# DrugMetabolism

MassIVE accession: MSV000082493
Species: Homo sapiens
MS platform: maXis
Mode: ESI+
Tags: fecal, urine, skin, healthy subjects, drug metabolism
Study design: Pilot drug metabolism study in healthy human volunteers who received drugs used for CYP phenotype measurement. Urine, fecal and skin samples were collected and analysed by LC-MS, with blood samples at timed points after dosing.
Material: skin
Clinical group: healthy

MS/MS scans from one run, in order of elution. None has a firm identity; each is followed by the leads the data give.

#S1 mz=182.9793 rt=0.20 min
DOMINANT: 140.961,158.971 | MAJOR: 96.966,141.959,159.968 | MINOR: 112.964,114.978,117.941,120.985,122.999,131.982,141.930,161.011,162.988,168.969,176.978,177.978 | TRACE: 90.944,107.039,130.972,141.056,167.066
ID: Likely inorganic or metal-containing ion. Confidence 0.80.

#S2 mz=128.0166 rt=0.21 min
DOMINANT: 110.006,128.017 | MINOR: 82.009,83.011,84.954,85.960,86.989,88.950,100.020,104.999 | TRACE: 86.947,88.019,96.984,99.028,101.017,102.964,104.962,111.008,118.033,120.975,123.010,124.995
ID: Precursor loses H2O to 110.006, CO to 100.020. Formula candidates: C5H6NOS+ 0.66. The first would be C5H5NOS as [M+H]+. Under C5H6NOS+: main product ions: 110.006 C5H4NS+, 100.020 C4H6NS+, 86.989 C3H3OS+.

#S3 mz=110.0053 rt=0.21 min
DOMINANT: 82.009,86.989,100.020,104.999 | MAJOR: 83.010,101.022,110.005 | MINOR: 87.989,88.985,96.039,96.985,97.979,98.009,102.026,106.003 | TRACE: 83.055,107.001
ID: Ion formula probably C5H4NS+. Another ion of the same compound would help confirm this. Some main peaks are unassigned, so the spectrum may be mixed.

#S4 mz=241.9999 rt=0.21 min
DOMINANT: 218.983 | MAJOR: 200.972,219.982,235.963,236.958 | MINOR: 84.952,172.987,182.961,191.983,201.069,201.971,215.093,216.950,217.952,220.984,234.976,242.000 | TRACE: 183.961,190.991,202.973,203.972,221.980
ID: Likely inorganic or metal-containing ion. Confidence 0.80.

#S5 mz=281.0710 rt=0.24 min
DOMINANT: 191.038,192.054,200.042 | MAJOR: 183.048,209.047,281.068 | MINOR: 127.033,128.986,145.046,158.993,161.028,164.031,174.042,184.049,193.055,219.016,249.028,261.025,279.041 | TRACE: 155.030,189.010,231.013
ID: Probably not a sample metabolite as such: calcium adduct ion, CaC12H17O5+. Confidence 0.55.

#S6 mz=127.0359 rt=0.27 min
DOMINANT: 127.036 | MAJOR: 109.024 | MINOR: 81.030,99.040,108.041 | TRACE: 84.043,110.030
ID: Precursor loses CO to 99.040, CH2O2 to 81.030.

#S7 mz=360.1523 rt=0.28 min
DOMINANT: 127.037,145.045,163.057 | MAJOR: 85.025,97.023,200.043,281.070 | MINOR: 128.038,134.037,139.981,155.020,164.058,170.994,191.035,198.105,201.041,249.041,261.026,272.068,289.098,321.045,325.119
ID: Ion formula probably C12H26NO11+. Some main peaks are unassigned, so the spectrum may be mixed.

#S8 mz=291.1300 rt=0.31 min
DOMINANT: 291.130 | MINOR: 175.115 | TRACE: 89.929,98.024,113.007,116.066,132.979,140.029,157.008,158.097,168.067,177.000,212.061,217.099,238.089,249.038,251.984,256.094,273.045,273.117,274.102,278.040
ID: Precursor loses NH3 to 274.102, H2O to 273.117, H2O + NH3 to 256.094. Ion formula probably C16H17F2N2O+.

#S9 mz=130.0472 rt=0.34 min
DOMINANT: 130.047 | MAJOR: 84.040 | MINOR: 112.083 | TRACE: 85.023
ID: Ion formula C3H9NNaO3+; adduct and structure open. This scan alone may not settle the call. Confidence 0.94.

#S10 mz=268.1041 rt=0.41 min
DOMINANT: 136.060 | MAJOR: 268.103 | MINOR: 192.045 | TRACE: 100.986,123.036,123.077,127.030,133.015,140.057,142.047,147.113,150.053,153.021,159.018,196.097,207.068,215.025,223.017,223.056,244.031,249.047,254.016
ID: Precursor loses C5H8O4 to 136.060. Ion formula probably C10H14N5O4+. Confidence 0.59.

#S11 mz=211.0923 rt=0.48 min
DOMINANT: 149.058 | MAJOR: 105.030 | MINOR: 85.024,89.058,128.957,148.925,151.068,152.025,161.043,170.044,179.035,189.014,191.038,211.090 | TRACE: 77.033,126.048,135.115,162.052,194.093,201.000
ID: Ion formula probably C9H16NaO4+. This scan alone may not settle the call.

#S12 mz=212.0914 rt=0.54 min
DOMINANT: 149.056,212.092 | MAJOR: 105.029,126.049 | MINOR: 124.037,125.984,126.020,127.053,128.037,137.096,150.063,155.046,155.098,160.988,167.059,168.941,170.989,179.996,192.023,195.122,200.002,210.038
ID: Ion formula probably C10H14NO4+. This scan alone may not settle the call. Some main peaks are unassigned, so the spectrum may be mixed.

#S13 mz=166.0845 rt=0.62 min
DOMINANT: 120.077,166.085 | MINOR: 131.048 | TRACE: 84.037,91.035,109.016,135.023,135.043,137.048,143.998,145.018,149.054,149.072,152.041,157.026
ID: Ion formula probably C9H12NO2+. This scan alone may not settle the call.

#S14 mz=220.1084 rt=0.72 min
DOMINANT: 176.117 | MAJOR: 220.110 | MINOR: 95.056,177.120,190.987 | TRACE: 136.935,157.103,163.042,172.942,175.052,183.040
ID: Precursor loses CO2 to 176.117. Formula candidates: C11H14N3O2+ 0.19.

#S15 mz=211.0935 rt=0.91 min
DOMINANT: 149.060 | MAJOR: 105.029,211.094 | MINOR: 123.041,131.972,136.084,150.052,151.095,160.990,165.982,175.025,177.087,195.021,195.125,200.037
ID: Ion formula probably C9H16NaO4+. This scan alone may not settle the call.

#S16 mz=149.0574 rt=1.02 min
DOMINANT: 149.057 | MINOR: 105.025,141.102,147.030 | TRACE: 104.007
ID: Ion formula probably C7H10NaO2+. This scan alone may not settle the call.

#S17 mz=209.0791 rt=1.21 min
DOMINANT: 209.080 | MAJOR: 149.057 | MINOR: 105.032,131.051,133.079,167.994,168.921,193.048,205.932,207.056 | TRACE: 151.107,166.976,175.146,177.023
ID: Precursor loses C2H4O2 to 149.057. Ion formula probably C9H14NaO4+. This scan alone may not settle the call. Confidence 0.74.

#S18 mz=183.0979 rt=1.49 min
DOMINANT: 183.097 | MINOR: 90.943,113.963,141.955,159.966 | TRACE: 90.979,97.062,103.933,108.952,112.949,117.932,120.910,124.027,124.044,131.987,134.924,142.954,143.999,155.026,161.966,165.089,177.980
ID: Likely inorganic or metal-containing ion. This scan alone may not settle the call. Confidence 0.78.

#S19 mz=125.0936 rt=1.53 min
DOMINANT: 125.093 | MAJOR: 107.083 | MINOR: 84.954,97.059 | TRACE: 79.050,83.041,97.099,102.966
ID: Precursor loses H2O to 107.083, CO to 97.099. Ion formula probably C6H14NaO+.

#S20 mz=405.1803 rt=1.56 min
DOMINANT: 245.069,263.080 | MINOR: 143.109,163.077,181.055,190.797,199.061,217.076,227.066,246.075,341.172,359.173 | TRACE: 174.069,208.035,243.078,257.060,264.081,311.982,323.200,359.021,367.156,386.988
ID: Precursor loses CH2O2 to 359.173. Ion formula probably C24H25N2O4+. This scan alone may not settle the call. Confidence 0.77.

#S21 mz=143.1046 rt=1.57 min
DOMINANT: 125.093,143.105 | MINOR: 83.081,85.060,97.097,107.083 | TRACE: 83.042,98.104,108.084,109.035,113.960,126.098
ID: Precursor loses H2O to 125.093, 2 H2O to 107.083. Ion formula probably C6H16NaO2+. Another ion of the same compound would help confirm this. Confidence 0.81.

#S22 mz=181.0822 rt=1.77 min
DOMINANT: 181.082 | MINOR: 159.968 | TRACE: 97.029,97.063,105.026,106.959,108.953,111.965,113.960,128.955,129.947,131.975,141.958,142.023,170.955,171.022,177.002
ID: Likely inorganic or metal-containing ion. This scan alone may not settle the call. Confidence 0.74.
